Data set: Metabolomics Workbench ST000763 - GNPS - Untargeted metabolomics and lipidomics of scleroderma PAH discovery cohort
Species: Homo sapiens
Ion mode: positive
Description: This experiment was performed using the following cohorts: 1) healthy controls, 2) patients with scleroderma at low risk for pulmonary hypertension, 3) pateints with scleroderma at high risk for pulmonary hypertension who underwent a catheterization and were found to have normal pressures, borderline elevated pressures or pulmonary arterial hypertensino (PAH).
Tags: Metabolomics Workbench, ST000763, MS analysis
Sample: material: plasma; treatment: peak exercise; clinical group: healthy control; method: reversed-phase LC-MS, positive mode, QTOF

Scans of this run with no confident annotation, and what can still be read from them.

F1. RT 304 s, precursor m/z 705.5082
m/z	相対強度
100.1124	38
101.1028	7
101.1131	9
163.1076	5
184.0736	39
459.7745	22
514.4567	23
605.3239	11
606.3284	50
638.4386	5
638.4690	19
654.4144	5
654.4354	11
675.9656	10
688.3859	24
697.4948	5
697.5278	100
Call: Small ions: 163.1076 C6H15N2O3+, 100.1124 C6H14N+.

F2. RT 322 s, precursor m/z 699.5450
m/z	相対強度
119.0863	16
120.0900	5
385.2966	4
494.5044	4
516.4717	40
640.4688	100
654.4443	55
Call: C37H77N2NaO6P+; most likely C37H77N2O6P as [M+Na]+. No structure assigned. This scan alone may not settle the call. (p = 0.82).
Fragment ions: 119.0863 C9H11+; 640.4688 C34H68NNaO6P+ (C3H9N lost)

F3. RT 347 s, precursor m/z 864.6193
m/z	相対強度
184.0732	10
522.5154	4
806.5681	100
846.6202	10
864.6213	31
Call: Tentatively the lipid Hex2Cer 34:1;O2 (C46H87NO13, [M+H]+). The selected precursor is its M+2 isotope peak. (p = 0.64)

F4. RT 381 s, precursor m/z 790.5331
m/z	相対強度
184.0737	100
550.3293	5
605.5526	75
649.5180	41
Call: Tentative composition C45H77NO8P+. Class: Glycerophospholipids. (p = 0.85).
Fragment ions: 184.0737 C5H15NO4P+; 550.3293 C30H49NO6P+; 605.5526 C39H73O4+

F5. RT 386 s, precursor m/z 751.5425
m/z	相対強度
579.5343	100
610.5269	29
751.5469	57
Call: Tentative composition C40H80O10P+.
Fragment ions: 579.5343 C37H71O4+; 751.5469 precursor

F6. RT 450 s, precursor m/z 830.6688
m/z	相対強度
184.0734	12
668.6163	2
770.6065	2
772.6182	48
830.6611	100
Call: Tentative composition C47H93NO8P+.

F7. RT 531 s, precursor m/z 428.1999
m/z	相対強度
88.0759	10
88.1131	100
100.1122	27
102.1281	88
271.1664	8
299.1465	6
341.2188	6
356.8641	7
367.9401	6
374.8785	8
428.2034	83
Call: Small ions: 102.1281 C6H16N+, 100.1122 C6H14N+, 88.1131 C5H14N+, 88.0759 C4H10NO+.

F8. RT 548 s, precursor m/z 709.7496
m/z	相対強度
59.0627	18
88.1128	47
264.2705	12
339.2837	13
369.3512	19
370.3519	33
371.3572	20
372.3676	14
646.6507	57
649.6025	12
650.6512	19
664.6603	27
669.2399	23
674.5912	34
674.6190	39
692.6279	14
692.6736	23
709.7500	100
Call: Small ions: 88.1128 C5H14N+.

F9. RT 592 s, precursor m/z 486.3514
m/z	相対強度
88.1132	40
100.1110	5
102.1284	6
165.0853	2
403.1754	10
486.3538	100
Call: Small ions: 102.1284 C6H16N+, 88.1132 C5H14N+.

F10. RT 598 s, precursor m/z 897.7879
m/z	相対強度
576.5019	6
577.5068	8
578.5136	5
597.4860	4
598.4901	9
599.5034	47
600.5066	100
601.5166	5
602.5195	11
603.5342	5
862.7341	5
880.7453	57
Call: Tentative composition C58H105O6+. This ion alone may not settle the call.

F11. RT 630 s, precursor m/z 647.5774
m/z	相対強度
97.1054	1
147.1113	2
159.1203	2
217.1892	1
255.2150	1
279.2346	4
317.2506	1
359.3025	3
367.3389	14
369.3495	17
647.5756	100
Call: Tentative composition C45H75O2+. This scan alone may not settle the call.

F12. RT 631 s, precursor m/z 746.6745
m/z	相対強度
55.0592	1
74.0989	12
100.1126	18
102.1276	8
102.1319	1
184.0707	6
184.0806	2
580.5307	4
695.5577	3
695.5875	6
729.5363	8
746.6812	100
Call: Small ions: 102.1276 C6H16N+, 100.1126 C6H14N+.

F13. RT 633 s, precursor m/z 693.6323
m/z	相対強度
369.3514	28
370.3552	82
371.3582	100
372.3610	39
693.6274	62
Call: Candidate ion formulas, none certain: C43H85N2O2S+, score 0.65.

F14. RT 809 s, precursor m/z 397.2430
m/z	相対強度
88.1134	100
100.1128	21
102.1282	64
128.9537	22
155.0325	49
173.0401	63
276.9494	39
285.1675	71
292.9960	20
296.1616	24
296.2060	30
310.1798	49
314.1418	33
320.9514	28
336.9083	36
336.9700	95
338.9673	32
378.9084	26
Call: Small ions: 102.1282 C6H16N+, 100.1128 C6H14N+.

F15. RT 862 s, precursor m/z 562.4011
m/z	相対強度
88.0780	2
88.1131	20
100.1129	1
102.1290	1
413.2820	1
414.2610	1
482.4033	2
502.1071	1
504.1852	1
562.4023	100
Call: Small ions: 100.1129 C6H14N+, 88.1131 C5H14N+.
